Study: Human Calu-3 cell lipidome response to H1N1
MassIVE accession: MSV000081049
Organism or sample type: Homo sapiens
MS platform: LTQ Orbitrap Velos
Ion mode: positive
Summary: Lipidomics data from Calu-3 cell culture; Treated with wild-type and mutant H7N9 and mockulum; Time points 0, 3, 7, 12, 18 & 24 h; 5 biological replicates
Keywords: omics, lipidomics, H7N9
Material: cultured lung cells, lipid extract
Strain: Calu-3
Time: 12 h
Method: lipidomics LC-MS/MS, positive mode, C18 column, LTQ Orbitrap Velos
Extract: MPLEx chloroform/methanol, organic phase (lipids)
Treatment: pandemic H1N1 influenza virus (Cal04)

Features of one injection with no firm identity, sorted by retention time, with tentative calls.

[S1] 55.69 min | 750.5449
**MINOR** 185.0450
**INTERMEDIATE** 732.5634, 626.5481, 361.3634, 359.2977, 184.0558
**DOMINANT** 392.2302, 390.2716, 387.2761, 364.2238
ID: The ion is C43H77NO7P+. This scan alone may not settle the call.

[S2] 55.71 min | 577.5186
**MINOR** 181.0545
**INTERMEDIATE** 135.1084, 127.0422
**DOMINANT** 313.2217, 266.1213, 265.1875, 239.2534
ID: The ion is C37H69O4+. This scan alone may not settle the call.

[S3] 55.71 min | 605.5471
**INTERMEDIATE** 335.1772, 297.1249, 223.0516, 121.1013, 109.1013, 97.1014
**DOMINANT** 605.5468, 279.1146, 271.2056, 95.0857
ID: By mass alone: 121.1013 C9H13+, 109.1013 C8H13+, 97.1014 C7H13+, 95.0857 C7H11+. Ranked ion formulas (unconfirmed): C34H73N2O6+ 0.08.

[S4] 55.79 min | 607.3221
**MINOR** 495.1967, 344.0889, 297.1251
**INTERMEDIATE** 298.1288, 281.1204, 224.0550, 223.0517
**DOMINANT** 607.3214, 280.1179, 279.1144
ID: Best ion formula, uncertain: C33H51O6P2+. What was isolated is the M+2 isotope of that ion.

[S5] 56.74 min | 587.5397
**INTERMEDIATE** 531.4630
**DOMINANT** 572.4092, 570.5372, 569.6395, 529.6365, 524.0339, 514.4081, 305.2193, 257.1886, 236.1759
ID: Best ion formula, uncertain: C39H71O3+. This scan alone may not settle the call. Some main peaks are unassigned, so the spectrum may be mixed.

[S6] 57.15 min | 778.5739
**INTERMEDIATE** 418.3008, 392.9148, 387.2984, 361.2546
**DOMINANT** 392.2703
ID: Best ion formula, uncertain: C45H81NO7P+. Confidence 0.68.
Peak formulas, by exact mass: 361.2546: C26H33O+

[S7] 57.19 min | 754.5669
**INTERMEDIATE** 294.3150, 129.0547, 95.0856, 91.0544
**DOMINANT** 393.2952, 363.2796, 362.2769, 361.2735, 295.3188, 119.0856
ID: By mass alone: 129.0547 C6H9O3+, 119.0856 C9H11+, 95.0856 C7H11+, 91.0544 C7H7+. Possible markers: 91.0544 (benzyl or tropylium).

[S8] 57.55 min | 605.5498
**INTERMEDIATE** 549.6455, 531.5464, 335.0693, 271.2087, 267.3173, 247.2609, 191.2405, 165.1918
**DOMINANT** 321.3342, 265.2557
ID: Best ion formula, uncertain: C39H73O4+.

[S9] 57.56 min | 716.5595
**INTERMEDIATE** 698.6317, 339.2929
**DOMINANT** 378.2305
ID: Best ion formula, uncertain: C40H79NO7P+. Class: Glycerophospholipids. Confidence 0.74.
Peak formulas, by exact mass: 378.2305: C22H35O3P+• | 339.2929: C24H37N+•

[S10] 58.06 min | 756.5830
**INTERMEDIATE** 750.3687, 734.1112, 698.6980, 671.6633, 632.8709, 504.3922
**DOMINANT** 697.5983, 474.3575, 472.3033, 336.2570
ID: Best ion formula, uncertain: C43H81NO7P+. What was isolated is the M+2 isotope of that ion.

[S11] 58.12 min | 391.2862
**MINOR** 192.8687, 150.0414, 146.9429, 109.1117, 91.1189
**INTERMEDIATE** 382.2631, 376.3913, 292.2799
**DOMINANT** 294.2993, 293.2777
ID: The ion is C24H39O4+. This scan alone may not settle the call. Some main peaks are unassigned, so the spectrum may be mixed.

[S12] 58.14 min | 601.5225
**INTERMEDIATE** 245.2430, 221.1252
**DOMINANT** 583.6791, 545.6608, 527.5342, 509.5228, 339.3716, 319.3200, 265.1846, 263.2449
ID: Best ion formula, uncertain: C39H69O4+. This scan alone may not settle the call.

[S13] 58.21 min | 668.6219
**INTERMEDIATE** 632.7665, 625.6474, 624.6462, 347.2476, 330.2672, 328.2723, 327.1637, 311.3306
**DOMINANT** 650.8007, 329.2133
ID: Best ion formula, uncertain: C41H82NO5+. This scan alone may not settle the call.

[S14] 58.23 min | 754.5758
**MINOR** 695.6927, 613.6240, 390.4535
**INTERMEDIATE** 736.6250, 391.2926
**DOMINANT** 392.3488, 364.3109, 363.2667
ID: The ion is C43H81NO7P+. This scan alone may not settle the call.

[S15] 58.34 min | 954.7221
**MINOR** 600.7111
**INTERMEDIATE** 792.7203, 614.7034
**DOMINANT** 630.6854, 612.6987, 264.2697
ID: The ion is C54H100NO12+. This scan alone may not settle the call.

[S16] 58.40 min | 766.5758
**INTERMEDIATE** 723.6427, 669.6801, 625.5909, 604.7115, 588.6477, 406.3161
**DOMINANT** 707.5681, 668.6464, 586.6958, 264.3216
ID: Best ion formula, uncertain: C44H81NO7P+. Some main peaks are unassigned, so the spectrum may be mixed.

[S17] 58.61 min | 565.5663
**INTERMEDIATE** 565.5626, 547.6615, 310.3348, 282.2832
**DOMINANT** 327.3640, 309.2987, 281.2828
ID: The ion is C36H73N2O2+. This scan alone may not settle the call.

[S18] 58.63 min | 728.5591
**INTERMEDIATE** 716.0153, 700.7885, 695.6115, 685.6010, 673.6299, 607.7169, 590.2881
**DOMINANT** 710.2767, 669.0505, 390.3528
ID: The ion is C41H79NO7P+. This scan alone may not settle the call.

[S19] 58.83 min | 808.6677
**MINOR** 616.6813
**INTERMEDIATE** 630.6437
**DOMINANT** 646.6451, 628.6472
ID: The ion is C48H90NO8+. This scan alone may not settle the call.

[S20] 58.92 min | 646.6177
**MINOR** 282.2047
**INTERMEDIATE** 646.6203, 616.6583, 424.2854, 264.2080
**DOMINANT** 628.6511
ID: Best ion formula, uncertain: C42H80NO3+. This scan alone may not settle the call. Some main peaks are unassigned, so the spectrum may be mixed.

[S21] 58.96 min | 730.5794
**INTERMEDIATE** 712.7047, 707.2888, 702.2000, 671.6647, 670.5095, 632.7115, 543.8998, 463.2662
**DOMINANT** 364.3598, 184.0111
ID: The ion is C41H81NO7P+. This scan alone may not settle the call.

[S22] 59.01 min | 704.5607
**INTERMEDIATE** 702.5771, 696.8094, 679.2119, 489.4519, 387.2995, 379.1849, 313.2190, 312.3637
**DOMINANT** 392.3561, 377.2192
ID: The ion is C39H79NO7P+. This scan alone may not settle the call.

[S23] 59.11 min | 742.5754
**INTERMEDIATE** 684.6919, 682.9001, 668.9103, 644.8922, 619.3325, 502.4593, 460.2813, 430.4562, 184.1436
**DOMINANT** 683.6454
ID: Best ion formula, uncertain: C42H81NO7P+.

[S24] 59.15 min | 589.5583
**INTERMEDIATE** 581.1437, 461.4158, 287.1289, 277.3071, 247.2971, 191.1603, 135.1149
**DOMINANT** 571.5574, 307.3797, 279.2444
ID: The ion is C39H73O3+. This scan alone may not settle the call.

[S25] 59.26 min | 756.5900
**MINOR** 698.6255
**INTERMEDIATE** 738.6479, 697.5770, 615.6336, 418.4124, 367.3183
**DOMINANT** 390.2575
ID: Likely the lipid PE O-38:3 (C43H82NO7P, [M+H]+). Confidence 0.72.

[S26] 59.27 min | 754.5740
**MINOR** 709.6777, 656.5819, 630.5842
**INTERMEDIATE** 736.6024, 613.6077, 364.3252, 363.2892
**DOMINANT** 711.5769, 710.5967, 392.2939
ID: Best ion formula, uncertain: C43H81NO7P+. This scan alone may not settle the call.

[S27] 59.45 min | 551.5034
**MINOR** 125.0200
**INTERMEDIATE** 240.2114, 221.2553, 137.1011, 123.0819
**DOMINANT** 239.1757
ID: The ion is C35H67O4+. This scan alone may not settle the call.

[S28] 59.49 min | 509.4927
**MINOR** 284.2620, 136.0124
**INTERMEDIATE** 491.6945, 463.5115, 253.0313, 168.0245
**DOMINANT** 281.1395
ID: Best ion formula, uncertain: C33H65O3+. This scan alone may not settle the call.

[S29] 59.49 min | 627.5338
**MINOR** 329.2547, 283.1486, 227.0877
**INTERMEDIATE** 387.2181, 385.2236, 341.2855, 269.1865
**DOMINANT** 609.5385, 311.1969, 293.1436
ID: The ion is C41H71O4+. This scan alone may not settle the call. Some main peaks are unassigned, so the spectrum may be mixed.

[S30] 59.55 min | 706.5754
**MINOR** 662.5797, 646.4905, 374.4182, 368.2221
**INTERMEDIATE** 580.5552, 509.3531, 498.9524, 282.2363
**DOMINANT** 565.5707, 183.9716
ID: The ion is C39H81NO7P+. This scan alone may not settle the call.

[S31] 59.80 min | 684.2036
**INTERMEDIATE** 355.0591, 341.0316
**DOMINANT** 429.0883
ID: Likely siloxane background ion. This scan alone may not settle the call. Confidence 0.93.

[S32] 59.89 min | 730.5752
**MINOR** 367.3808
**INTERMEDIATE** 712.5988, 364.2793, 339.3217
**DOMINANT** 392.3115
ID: The ion is C41H81NO7P+. This scan alone may not settle the call.

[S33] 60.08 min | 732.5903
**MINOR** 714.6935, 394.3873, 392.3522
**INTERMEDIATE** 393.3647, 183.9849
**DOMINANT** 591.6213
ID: Best ion formula, uncertain: C41H83NO7P+. This scan alone may not settle the call.

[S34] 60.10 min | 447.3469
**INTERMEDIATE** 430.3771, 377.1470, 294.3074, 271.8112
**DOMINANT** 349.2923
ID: Best ion formula, uncertain: C28H47O4+.
